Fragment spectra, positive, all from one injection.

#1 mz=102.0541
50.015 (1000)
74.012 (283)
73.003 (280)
Tentative composition C4H8NO2+. Elutes at 0.7 min.

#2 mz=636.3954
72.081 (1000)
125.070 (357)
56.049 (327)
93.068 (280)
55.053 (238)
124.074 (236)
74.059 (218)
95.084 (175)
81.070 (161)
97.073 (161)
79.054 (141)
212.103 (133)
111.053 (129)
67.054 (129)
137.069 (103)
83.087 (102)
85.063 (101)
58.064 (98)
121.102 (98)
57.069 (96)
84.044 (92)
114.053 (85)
Tentative composition C32H54N5O8+. This ion alone may not settle the call. Elutes at 2.3 min.
Peak formulas, by exact mass: m/z 55.053 C4H7+ | m/z 56.049 C3H6N+ | m/z 57.069 C4H9+ | m/z 58.064 C3H8N+ | m/z 67.054 C5H7+ | m/z 72.081 C4H10N+ | m/z 74.059 C3H8NO+ | m/z 79.054 C6H7+ | m/z 81.070 C6H9+ | m/z 84.044 C4H6NO+ | m/z 93.068 C7H9+ | m/z 95.084 C7H11+ | m/z 121.102 C9H13+ | m/z 125.070 C6H9N2O+ | m/z 212.103 C9H14N3O3+

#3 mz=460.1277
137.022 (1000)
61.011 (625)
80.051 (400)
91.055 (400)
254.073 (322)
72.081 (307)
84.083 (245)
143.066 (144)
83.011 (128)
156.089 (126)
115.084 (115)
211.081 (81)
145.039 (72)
By mass alone: 91.055 C7H7+, 80.051 C5H6N+, 72.081 C4H10N+. Elutes at 1.5 min.

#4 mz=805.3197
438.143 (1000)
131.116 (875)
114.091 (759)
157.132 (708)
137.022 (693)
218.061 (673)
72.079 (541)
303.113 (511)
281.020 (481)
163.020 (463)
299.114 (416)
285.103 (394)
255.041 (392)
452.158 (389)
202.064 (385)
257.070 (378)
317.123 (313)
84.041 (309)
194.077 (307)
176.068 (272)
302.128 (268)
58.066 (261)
By mass alone: 72.079 C4H10N+, 58.066 C3H8N+. Elutes at 1.4 min.

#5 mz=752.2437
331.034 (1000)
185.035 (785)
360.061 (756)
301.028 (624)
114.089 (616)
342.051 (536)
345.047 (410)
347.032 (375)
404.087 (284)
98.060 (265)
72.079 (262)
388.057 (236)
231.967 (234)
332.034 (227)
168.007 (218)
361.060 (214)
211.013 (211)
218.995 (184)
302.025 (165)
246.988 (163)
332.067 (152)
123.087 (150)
By mass alone: 72.079 C4H10N+. Elutes at 1.3 min.

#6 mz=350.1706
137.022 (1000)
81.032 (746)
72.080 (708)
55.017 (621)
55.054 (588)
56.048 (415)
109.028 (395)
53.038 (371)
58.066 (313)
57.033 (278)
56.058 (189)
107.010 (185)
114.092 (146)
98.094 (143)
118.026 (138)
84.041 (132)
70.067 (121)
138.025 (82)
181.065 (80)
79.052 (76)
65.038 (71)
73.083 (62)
By mass alone: 114.092 C6H12NO+, 72.080 C4H10N+, 58.066 C3H8N+, 57.033 C3H5O+, 56.048 C3H6N+, 55.054 C4H7+, 55.017 C3H3O+. Ranked ion formulas (unconfirmed): C17H24N3O5+ 0.18. Elutes at 1.6 min.

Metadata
Species: Antarctic bacteria
Mass spectrometer: Agilent QTOF
Study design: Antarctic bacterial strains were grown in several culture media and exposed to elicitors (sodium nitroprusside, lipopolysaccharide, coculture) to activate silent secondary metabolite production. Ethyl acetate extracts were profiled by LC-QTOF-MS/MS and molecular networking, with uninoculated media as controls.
Treatment: lipopolysaccharide (LPS)
Medium: CGA
Title: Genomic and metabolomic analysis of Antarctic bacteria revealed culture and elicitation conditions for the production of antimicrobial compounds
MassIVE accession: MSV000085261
